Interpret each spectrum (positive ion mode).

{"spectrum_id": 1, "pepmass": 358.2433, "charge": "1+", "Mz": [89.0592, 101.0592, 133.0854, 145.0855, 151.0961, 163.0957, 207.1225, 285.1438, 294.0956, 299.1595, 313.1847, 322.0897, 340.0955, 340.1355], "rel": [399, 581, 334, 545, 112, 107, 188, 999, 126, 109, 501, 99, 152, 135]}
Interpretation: Ion C15H36NO8+, likely [M+NH4]+ of C15H32O8; structure open. A better scan would help confirm this. RT 142 s.
Peak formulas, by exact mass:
m/z 89.0592 C4H9O2+
m/z 101.0592 C5H9O2+
m/z 133.0854 C6H13O3+
m/z 145.0855 C7H13O3+
m/z 151.0961 C6H15O4+
m/z 163.0957 C7H15O4+
m/z 313.1847 C13H29O8+ loss of C2H7N

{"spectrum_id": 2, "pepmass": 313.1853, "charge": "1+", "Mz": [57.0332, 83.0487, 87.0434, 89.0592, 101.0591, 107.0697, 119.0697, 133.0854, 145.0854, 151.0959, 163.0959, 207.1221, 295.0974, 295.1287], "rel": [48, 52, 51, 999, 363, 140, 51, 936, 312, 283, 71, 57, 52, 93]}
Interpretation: Formula candidates: C13H29O8+ (79% of fragment height). Top candidate: [M+H]+ of C13H28O8. If C13H29O8+: fragments: 207.1221 C9H19O5+, 163.0959 C7H15O4+, 151.0959 C6H15O4+, 145.0854 C7H13O3+, 133.0854 C6H13O3+, 119.0697 C5H11O3+, 107.0697 C4H11O3+, 101.0591 C5H9O2+, 89.0592 C4H9O2+, 87.0434 C4H7O2+, 83.0487 C5H7O+, 57.0332 C3H5O+. RT 143 s.

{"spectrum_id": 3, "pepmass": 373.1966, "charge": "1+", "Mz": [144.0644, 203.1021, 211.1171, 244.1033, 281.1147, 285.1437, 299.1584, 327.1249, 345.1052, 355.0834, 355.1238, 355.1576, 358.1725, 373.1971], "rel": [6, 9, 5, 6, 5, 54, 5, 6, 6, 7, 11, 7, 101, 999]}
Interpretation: Formula candidates: C17H29N2O7+ (50% of fragment height). RT 144 s.

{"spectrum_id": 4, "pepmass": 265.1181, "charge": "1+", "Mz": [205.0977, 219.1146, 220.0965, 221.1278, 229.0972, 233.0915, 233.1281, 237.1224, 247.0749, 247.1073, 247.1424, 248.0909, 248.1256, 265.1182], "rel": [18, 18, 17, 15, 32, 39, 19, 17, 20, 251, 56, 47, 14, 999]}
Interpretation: Ion C13H17N2O4+, likely [M+H]+ of C13H16N2O4; structure open. RT 147 s.
Peak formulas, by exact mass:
m/z 220.0965 C12H14NO3+ loss of CH3NO
m/z 221.1278 C12H17N2O2+ loss of CO2
m/z 233.0915 C12H13N2O3+ loss of CH4O
m/z 237.1224 C12H17N2O3+ loss of CO
m/z 247.1073 C13H15N2O3+ loss of H2O
m/z 248.0909 C13H14NO4+ loss of NH3
m/z 265.1182 precursor

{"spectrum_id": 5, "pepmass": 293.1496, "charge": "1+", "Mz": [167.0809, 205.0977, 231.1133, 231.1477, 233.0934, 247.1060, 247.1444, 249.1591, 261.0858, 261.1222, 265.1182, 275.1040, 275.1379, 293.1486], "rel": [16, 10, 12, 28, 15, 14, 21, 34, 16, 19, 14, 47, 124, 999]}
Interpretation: Tentatively Epiderstatin, CC1CC(C)C(O)=NC1=CC(=O)CC1CC(=O)N=C(O)C1 (C15H20N2O4, [M+H]+). RT 148 s.
Chance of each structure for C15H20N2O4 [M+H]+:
Epiderstatin, CC1CC(C)C(O)=NC1=CC(=O)CC1CC(=O)N=C(O)C1 (54%)
CC1(C)CC(=N)C(=C(O)CC2CC(=O)NC(=O)C2)C(=O)C1 (3%)
none of these (43%)
Peak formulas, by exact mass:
m/z 167.0809 C8H11N2O2+
m/z 231.1477 C14H19N2O+ loss of CH2O3
m/z 247.1060 C13H15N2O3+ loss of C2H6O
m/z 249.1591 C14H21N2O2+ loss of CO2
m/z 261.1222 C14H17N2O3+ loss of CH4O
m/z 275.1379 C15H19N2O3+ loss of H2O
m/z 293.1486 precursor

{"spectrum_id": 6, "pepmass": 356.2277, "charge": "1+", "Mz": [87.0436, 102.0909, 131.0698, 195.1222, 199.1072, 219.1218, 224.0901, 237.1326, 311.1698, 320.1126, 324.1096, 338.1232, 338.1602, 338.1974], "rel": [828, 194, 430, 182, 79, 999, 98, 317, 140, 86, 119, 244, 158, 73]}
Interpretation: Ion C15H34NO8+, likely [M+NH4]+ of C15H30O8; structure open. RT 150 s.
Chance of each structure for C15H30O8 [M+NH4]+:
COCCOCCOCCOCCOCCOCCC(=O)OC (16%)
none of these (84%)
Peak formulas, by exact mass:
m/z 87.0436 C4H7O2+
m/z 131.0698 C6H11O3+
m/z 195.1222 C8H19O5+
m/z 237.1326 C10H21O6+

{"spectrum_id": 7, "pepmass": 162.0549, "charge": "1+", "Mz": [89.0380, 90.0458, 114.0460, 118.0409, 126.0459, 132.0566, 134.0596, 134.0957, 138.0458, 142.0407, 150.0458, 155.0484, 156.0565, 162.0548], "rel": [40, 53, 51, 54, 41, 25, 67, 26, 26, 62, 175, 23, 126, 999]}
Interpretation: Composition C9H8NO2+; not identified further. RT 151 s.

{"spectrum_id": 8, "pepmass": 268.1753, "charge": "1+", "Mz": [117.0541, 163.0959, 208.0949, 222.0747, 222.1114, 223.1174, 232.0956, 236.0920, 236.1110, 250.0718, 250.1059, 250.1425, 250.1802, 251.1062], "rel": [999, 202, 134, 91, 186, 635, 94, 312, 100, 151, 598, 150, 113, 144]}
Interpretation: Composition C11H26NO6+; not identified further. A better scan would help confirm this. RT 152 s.

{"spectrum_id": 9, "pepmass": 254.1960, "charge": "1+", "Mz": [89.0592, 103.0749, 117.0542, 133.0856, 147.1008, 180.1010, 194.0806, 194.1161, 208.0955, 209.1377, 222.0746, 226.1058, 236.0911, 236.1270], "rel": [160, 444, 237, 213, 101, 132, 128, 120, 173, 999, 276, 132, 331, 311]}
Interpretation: Ion C11H28NO5+, likely [M+NH4]+ of C11H24O5; structure open. Class: Organooxygen compounds. RT 154 s.
Chance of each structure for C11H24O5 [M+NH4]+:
1-[2-[2-(2-ethoxyethoxy)ethoxy]ethoxy]-2-methoxyethane, CCOCCOCCOCCOCCOC (15%)
none of these (85%)
Peak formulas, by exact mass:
m/z 89.0592 C4H9O2+
m/z 103.0749 C5H11O2+
m/z 117.0542 C5H9O3+
m/z 133.0856 C6H13O3+
m/z 209.1377 C9H21O5+ loss of C2H7N

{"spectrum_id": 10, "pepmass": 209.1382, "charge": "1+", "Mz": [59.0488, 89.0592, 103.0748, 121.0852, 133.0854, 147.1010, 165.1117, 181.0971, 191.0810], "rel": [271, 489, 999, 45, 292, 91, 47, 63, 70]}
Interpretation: [M+H]+ of C9H20O5, probably COCCOCCOCCOCCO. Class: Organooxygen compounds. RT 154 s.
Chance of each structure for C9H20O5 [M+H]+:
COCCOCCOCCOCCO (81%)
none of these (19%)
Peak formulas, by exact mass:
m/z 59.0488 C3H7O+
m/z 89.0592 C4H9O2+
m/z 103.0748 C5H11O2+
m/z 121.0852 C5H13O3+ loss of C4H8O2
m/z 133.0854 C6H13O3+ loss of C3H8O2
m/z 147.1010 C7H15O3+ loss of C2H6O2
m/z 165.1117 C7H17O4+ loss of C2H4O

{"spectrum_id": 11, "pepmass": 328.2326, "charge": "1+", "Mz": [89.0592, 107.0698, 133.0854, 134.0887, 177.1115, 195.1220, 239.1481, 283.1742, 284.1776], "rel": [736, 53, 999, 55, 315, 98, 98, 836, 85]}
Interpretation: Ion C14H34NO7+, likely [M+NH4]+ of C14H30O7; structure open. Class: Organooxygen compounds. RT 157 s.
Chance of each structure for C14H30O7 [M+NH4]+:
CCOCCOCCOCCOCCOCCOCCO (61%)
none of these (39%)
Peak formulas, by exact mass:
m/z 89.0592 C4H9O2+
m/z 107.0698 C4H11O3+
m/z 133.0854 C6H13O3+
m/z 177.1115 C8H17O4+
m/z 195.1220 C8H19O5+
m/z 239.1481 C10H23O6+ loss of C4H11NO
m/z 283.1742 C12H27O7+ loss of C2H7N

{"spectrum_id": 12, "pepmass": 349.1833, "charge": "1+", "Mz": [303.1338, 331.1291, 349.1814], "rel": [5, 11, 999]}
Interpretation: Composition C14H30NaO8+; not identified further. Another ion of the same compound would help confirm this. RT 158 s.

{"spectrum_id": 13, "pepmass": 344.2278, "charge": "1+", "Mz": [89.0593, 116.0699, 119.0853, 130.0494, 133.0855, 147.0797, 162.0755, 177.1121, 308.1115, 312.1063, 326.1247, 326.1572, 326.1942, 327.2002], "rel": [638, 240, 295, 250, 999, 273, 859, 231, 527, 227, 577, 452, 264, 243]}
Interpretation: Ion formula probably C14H34NO8+. RT 158 s.

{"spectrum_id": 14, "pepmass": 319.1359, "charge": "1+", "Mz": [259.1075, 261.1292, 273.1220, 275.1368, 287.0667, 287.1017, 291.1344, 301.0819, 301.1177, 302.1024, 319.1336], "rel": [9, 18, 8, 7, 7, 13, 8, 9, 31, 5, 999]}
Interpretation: Reads as calcium adduct ion (CaC12H27N2O3S+). RT 162 s.

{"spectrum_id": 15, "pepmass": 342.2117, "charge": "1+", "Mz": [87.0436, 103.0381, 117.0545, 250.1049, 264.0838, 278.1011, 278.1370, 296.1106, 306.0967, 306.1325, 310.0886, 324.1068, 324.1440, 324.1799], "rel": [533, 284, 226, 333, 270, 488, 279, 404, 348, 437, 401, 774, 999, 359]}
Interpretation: Ion formula probably C14H32NO8+. RT 162 s.

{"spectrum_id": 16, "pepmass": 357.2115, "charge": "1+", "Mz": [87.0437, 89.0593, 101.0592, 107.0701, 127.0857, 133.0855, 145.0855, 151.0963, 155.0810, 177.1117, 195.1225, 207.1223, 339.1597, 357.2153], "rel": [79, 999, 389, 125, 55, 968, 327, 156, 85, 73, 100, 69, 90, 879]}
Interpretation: Formula candidates: C15H33O9+ (65% of fragment height). Top candidate: [M+H]+ of C15H32O9. If C15H33O9+: peaks explained: 207.1223 C9H19O5+, 195.1225 C8H19O5+, 177.1117 C8H17O4+, 151.0963 C6H15O4+, 145.0855 C7H13O3+, 133.0855 C6H13O3+, 107.0701 C4H11O3+, 101.0592 C5H9O2+, 89.0593 C4H9O2+, 87.0437 C4H7O2+. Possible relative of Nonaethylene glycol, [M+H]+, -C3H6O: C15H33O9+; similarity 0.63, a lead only. RT 163 s.

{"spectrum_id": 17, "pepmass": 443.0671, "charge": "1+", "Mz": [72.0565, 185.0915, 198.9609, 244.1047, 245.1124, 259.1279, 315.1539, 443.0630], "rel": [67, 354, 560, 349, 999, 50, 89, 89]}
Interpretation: Formula candidates: C18H20ClN2O7S+ (87% of fragment height). RT 165 s.

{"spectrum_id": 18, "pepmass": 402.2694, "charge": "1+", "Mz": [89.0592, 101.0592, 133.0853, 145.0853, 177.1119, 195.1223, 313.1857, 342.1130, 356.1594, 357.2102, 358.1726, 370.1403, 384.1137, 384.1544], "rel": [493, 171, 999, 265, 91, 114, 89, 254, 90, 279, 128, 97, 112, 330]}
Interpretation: Ion C17H40NO9+, likely [M+NH4]+ of C17H36O9; structure open. RT 165 s.
Peak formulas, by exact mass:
m/z 89.0592 C4H9O2+
m/z 101.0592 C5H9O2+
m/z 133.0853 C6H13O3+
m/z 145.0853 C7H13O3+
m/z 177.1119 C8H17O4+
m/z 195.1223 C8H19O5+
m/z 357.2102 C15H33O9+ loss of C2H7N

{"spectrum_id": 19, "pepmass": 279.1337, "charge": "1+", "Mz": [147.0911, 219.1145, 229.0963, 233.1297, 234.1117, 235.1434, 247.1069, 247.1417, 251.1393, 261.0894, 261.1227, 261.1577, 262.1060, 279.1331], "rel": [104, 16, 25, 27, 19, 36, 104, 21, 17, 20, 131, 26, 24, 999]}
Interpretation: Ion C14H19N2O4+, likely [M+H]+ of C14H18N2O4; structure open. RT 169 s.
Peak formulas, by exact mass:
m/z 147.0911 C9H11N2+
m/z 229.0963 C13H13N2O2+ loss of CH6O2
m/z 234.1117 C13H16NO3+ loss of CH3NO
m/z 235.1434 C13H19N2O2+ loss of CO2
m/z 247.1069 C13H15N2O3+ loss of CH4O
m/z 261.1227 C14H17N2O3+ loss of H2O
m/z 262.1060 C14H16NO4+ loss of NH3
m/z 279.1331 precursor

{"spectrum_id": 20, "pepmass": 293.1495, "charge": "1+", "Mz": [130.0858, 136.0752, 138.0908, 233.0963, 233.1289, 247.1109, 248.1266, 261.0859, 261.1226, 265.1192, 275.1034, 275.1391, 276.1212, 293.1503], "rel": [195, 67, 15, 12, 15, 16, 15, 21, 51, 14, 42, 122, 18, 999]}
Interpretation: Precursor loses H2O to 275.1391, CH4O to 261.1226. Small ions: 138.0908 C8H12NO+, 136.0752 C8H10NO+, 130.0858 C6H12NO2+. RT 171 s.

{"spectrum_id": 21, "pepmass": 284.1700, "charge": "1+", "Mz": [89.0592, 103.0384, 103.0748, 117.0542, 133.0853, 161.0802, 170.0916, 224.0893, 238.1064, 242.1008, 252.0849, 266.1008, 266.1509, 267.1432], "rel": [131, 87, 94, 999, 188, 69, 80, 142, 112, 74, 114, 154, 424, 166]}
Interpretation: Precursor loses NH3 to 267.1432. Small ions: 170.0916 C7H12N3O2+, 133.0853 C6H13O3+, 103.0748 C5H11O2+, 89.0592 C4H9O2+. RT 182 s.

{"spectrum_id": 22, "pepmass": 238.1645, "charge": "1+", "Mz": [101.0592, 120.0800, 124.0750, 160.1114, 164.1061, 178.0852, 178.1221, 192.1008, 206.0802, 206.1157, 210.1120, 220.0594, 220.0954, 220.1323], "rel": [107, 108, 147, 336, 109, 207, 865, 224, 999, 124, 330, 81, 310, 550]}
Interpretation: Not annotated. RT 185 s.

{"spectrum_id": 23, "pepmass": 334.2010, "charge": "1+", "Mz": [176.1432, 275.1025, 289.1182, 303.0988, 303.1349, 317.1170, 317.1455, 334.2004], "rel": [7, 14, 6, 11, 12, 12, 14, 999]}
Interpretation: Ion formula probably C19H28NO4+. A better scan would help confirm this. RT 187 s.

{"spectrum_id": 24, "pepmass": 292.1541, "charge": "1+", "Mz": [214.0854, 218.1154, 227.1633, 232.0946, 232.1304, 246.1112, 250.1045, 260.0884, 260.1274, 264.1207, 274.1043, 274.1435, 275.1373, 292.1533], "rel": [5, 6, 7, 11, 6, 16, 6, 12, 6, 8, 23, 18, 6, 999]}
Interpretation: Ion formula probably C16H22NO4+. This spectrum alone may not be enough to confirm it. RT 187 s.

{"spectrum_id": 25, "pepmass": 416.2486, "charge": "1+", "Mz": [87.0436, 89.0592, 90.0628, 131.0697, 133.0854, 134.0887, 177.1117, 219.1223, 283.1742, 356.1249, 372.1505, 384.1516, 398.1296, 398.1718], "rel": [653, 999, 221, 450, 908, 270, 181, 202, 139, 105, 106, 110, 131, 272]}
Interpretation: Ion formula probably C17H38NO10+. A better scan would help confirm this. RT 189 s.
Peak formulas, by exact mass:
m/z 87.0436 C4H7O2+
m/z 89.0592 C4H9O2+
m/z 131.0697 C6H11O3+
m/z 133.0854 C6H13O3+
m/z 177.1117 C8H17O4+
m/z 219.1223 C10H19O5+
m/z 283.1742 C12H27O7+

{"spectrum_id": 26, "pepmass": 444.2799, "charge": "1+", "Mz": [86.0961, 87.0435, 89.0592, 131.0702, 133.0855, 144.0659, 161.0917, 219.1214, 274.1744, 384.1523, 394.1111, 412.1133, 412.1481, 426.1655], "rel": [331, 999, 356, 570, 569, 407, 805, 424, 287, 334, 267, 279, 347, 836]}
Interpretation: Composition C19H42NO10+; not identified further. A better scan would help confirm this. RT 189 s.

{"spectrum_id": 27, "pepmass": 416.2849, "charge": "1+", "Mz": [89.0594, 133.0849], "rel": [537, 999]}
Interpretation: Ion formula probably C18H42NO9+. RT 192 s.
Peak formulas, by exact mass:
m/z 89.0594 C4H9O2+
m/z 133.0849 C6H13O3+

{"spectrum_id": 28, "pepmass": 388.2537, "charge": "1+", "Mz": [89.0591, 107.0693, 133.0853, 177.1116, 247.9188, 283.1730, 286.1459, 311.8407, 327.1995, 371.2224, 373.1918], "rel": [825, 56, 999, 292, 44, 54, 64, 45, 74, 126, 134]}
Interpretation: [M+NH4]+ of C16H34O9, probably Octaethylene glycol, OCCOCCOCCOCCOCCOCCOCCOCCO. Class: Organooxygen compounds. RT 192 s.
Chance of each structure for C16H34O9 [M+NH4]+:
Octaethylene glycol, OCCOCCOCCOCCOCCOCCOCCOCCO (87%)
none of these (13%)
Peak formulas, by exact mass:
m/z 89.0591 C4H9O2+
m/z 107.0693 C4H11O3+
m/z 133.0853 C6H13O3+
m/z 177.1116 C8H17O4+
m/z 283.1730 C12H27O7+
m/z 327.1995 C14H31O8+ loss of C2H7NO

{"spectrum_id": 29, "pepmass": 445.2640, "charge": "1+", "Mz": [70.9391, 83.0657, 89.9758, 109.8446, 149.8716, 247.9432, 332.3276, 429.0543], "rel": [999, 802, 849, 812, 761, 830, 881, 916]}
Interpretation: Ion formula probably C19H41O11+. A better scan would help confirm this. RT 195 s.

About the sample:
Source given for the study: environmental samples
Acquired on: LTQ Orbitrap Elite
Study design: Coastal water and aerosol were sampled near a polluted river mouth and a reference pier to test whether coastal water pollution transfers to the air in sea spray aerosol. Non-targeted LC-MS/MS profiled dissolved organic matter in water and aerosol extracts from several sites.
Sample metadata: latitude and longitude as deposited: 32.54 N, 117.13 W; extract: PPL solid-phase extraction; method: LC-MS/MS positive mode, LTQ Orbitrap Elite; site: Border Field; material: seawater or river water; setting: surf zone
Data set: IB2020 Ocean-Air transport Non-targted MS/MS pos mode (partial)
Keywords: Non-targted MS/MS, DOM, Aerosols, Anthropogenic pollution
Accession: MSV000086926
